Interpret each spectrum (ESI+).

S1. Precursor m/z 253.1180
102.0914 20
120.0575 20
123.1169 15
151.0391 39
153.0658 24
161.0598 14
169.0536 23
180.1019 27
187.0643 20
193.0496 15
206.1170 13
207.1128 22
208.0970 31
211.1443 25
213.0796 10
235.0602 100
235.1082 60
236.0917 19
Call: Neutral losses: NH3 to 236.0917, H2O to 235.1082, CH3NO to 208.0970, CH2O2 to 207.1128. Peaks explained: 235.1082 C12H15N2O3+, 208.0970 C11H14NO3+, 180.1019 C10H14NO2+, 151.0391 C8H7O3+. Composition C12H17N2O4+; not identified further. Elutes at 164 s.

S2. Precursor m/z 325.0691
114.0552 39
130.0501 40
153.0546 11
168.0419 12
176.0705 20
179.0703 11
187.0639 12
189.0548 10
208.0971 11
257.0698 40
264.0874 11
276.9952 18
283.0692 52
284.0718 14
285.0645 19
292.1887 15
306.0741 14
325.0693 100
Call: Small ions: 153.0546 C8H9O3+, 130.0501 C5H8NO3+, 114.0552 C5H8NO2+. Elutes at 164 s.

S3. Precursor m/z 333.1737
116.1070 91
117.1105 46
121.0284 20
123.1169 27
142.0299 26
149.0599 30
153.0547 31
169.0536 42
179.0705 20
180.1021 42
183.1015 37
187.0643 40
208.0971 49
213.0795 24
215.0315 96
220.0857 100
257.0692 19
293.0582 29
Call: Small ions: 123.1169 C9H15+, 116.1070 C6H14NO+. Elutes at 165 s.

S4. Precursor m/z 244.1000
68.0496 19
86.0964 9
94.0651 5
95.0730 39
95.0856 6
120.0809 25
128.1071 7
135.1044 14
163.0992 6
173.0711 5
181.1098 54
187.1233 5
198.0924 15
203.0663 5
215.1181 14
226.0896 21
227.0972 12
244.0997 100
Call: Neutral losses: H2O to 226.0896. Candidate ion formulas, none certain: C11H18NO3S+ 0.85. If right, neutral C11H17NO3S, [M+H]+. Under C11H18NO3S+: fragment formulas: 226.0896 C11H16NO2S+, 128.1071 C7H14NO+, 120.0809 C8H10N+, 95.0856 C7H11+, 86.0964 C5H12N+, 68.0496 C4H6N+. Elutes at 165 s.

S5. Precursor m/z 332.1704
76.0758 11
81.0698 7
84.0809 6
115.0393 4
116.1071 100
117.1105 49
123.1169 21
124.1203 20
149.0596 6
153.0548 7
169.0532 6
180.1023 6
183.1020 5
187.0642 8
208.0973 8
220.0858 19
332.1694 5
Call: Small ions: 153.0548 C8H9O3+, 123.1169 C9H15+, 116.1071 C6H14NO+, 81.0698 C6H9+, 76.0758 C3H10NO+. Elutes at 165 s.

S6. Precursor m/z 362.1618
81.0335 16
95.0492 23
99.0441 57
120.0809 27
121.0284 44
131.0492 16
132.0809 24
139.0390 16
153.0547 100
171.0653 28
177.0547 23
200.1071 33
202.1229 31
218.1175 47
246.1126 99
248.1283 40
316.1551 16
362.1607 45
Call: Reads as calcium adduct ion (CaC16H26N4O3+). Elutes at 166 s.

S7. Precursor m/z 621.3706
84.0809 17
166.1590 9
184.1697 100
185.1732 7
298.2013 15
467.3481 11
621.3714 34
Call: Small ions: 166.1590 C11H20N+, 84.0809 C5H10N+. Candidate ion formulas, none certain: C28H53N4O11+ 0.17. Elutes at 167 s.

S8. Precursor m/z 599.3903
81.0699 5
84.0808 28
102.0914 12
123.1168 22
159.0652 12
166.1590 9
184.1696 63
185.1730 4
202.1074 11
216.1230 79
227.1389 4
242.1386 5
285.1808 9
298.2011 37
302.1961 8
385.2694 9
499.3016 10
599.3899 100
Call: Peaks explained: 298.2011 C16H28NO4+, 216.1230 C10H18NO4+, 184.1696 C11H22NO+, 84.0808 C5H10N+. Tentative composition C31H55N2O9+. Elutes at 167 s.

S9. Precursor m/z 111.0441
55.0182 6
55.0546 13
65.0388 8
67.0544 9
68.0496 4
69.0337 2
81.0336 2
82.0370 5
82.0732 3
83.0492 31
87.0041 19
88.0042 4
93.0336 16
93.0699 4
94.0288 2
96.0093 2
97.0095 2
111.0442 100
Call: Neutral losses: H2O to 93.0336, CO to 83.0492, CO2 to 67.0544, CH2O2 to 65.0388. Assigned ions: 93.0336 C6H5O+, 83.0492 C5H7O+, 55.0546 C4H7+. Likely formula C6H6O2 ([M+H]+, ion C6H7O2+). Elutes at 168 s.
Candidates for C6H6O2 [M+H]+, with the chance of each: cyclohex-3-ene-1,2-dione, O=C1C=CCCC1=O: 4%; 2-methylidenecyclopentane-1,3-dione, C=C1C(=O)CCC1=O: 3%; 2-ethenyl-2H-furan-5-one, C=CC1C=CC(=O)O1: 3%; not listed: 90%

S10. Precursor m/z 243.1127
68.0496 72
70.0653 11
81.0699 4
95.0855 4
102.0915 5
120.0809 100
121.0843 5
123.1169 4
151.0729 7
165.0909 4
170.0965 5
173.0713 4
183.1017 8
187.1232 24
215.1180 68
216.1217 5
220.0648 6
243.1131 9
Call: Neutral losses: CO to 215.1180. Fragments: 215.1180 C13H15N2O+, 187.1232 C12H15N2+, 170.0965 C12H12N+, 120.0809 C8H10N+, 70.0653 C4H8N+, 68.0496 C4H6N+. Likely formula C14H14N2O2 ([M+H]+, ion C14H15N2O2+). Likely class: Carboxylic acids and derivatives. Elutes at 168 s.

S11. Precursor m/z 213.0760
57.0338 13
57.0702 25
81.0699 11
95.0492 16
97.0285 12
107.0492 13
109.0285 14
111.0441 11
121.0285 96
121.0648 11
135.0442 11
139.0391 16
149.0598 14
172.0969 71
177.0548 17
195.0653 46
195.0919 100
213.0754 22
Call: Neutral losses: H2O to 195.0653, 2 H2O to 177.0548, CH2O2 + H2O to 149.0598. Main product ions: 195.0653 C10H11O4+, 177.0548 C10H9O3+, 121.0285 C7H5O2+, 57.0702 C4H9+. Likely formula C10H12O5 ([M+H]+, ion C10H13O5+). Elutes at 171 s.

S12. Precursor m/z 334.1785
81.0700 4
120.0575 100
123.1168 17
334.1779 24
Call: Fragment formulas: 123.1168 C9H15+, 120.0575 C5H11ClN+, 81.0700 C6H9+. Likely formula C16H28ClNO4 ([M+H]+, ion C16H29ClNO4+). Elutes at 173 s.
Candidates for C16H28ClNO4 [M+H]+, with the chance of each: CC1(C)CC(OC(=O)CCCC(=O)O)CC(C)(C)N1CCCl (in silico): 14%; not listed: 86%

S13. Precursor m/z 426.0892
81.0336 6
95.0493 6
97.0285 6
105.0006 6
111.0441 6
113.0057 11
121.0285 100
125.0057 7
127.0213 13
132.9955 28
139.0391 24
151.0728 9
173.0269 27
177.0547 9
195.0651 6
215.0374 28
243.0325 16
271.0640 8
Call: Fragments: 243.0325 C10H11O5S+, 215.0374 C9H11O4S+, 173.0269 C7H9O3S+, 139.0391 C7H7O3+, 132.9955 C4H5O3S+, 121.0285 C7H5O2+. Likely formula C15H20O9S2 ([M+NH4]+, ion C15H24NO9S2+). Elutes at 173 s.

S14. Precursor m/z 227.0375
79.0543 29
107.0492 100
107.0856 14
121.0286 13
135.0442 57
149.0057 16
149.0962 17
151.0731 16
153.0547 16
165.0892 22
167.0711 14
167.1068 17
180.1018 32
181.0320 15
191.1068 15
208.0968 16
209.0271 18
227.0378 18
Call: Neutral losses: H2O to 209.0271, CH2O2 to 181.0320. Fragment formulas: 135.0442 C8H7O2+, 107.0492 C7H7O+, 79.0543 C6H7+. Tentative composition C10H11O4S+. Elutes at 173 s.
Candidates for C10H10O4S [M+H]+, with the chance of each: 2-(1-hydroxy-2-oxo-2-phenylethyl)sulfanylacetic acid, O=C(O)CSC(O)C(=O)c1ccccc1: 11%; not listed: 89%

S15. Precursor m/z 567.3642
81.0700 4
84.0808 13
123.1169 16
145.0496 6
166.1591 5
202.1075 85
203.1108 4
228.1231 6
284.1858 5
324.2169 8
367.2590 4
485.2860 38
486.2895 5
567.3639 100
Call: Fragments: 485.2860 C24H41N2O8+, 202.1075 C9H16NO4+, 123.1169 C9H15+, 84.0808 C5H10N+. Likely formula C30H50N2O8 ([M+H]+, ion C30H51N2O8+). Elutes at 174 s.

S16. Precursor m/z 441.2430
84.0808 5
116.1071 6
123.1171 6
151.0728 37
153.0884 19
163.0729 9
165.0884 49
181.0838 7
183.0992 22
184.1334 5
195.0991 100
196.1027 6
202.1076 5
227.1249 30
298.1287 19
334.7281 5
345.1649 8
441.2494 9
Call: Small ions: 123.1171 C9H15+, 116.1071 C6H14NO+, 84.0808 C5H10N+. Elutes at 175 s.

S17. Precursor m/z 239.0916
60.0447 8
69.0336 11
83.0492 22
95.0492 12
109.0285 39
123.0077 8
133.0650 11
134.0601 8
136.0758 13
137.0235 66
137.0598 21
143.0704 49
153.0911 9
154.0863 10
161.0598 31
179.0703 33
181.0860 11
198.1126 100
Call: Neutral losses: C2H4O2 to 179.0703. Assigned ions: 143.0704 C7H11O3+, 137.0235 C7H5O3+. Likely formula C12H14O5 ([M+H]+, ion C12H15O5+). Elutes at 175 s.

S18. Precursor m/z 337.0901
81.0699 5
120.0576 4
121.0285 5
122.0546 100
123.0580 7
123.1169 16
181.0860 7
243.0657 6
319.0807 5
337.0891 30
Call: Small ions: 123.1169 C9H15+, 81.0699 C6H9+. Elutes at 175 s.

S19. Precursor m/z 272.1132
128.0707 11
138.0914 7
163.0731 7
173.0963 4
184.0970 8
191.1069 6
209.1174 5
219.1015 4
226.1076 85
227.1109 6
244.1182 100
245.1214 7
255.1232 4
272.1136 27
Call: Neutral losses: CO to 244.1182, CH2O2 to 226.1076. Tentative composition C12H18NO6+. A better scan would help confirm this. Elutes at 176 s.

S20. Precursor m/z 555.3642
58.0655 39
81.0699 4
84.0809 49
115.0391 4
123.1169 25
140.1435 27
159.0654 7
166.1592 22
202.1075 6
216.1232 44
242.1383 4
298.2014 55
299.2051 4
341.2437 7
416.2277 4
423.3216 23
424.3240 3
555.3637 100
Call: Neutral losses: C5H8O4 to 423.3216. Likely formula C29H50N2O8 ([M+H]+, ion C29H51N2O8+). Elutes at 177 s.

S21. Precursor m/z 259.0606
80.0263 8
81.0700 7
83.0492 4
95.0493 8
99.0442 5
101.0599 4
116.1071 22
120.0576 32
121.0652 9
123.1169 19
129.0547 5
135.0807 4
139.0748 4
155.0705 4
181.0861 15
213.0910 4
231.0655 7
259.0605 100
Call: Neutral losses: CO to 231.0655. Composition C14H11O5+; not identified further. A better scan would help confirm this. Elutes at 177 s.

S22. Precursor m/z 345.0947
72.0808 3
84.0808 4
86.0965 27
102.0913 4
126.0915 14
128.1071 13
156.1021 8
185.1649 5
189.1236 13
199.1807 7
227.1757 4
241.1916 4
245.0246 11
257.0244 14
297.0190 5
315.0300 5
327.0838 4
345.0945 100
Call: Neutral losses: H2O to 327.0838. Small ions: 156.1021 C8H14NO2+, 128.1071 C7H14NO+, 126.0915 C7H12NO+, 102.0913 C5H12NO+, 86.0965 C5H12N+. Elutes at 178 s.

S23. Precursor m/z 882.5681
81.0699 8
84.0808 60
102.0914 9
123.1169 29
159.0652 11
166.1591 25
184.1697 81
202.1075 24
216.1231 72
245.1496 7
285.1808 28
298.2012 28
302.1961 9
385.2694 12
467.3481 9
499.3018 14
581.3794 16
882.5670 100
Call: Small ions: 166.1591 C11H20N+, 159.0652 C7H11O4+, 123.1169 C9H15+, 102.0914 C5H12NO+, 84.0808 C5H10N+. Elutes at 179 s.

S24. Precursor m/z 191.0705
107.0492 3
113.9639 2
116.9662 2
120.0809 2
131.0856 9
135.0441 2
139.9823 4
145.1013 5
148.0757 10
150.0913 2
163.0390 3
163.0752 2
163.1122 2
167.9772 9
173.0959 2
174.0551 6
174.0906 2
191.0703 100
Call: Neutral losses: CO to 163.0752, C2H4 to 163.0390. Small ions: 131.0856 C10H11+, 107.0492 C7H7O+. Elutes at 180 s.

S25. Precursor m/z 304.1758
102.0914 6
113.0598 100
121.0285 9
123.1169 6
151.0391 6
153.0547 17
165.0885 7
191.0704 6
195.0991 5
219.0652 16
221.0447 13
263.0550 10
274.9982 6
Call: Assigned ions: 191.0704 C11H11O3+, 153.0547 C8H9O3+, 151.0391 C8H7O3+, 123.1169 C9H15+, 121.0285 C7H5O2+, 113.0598 C6H9O2+. [M+NH4]+ of C14H22O6; a weak lead is C=C(C)C(=O)OCCOCCOCCOC(=O)C(=C)C or something close to it. Elutes at 180 s.
Candidates for C14H22O6 [M+NH4]+, with the chance of each: C=C(C)C(=O)OCCOCCOCCOC(=O)C(=C)C: 35%; not listed: 65%

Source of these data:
Organism or sample type: Alternaria
Instrument: Q Exactive
Time: 3 weeks
Extract: ethyl acetate
Material: fungal culture extract
Method: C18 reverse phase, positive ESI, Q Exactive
Title: Chemical and Genetic Fungal Diversity
Repository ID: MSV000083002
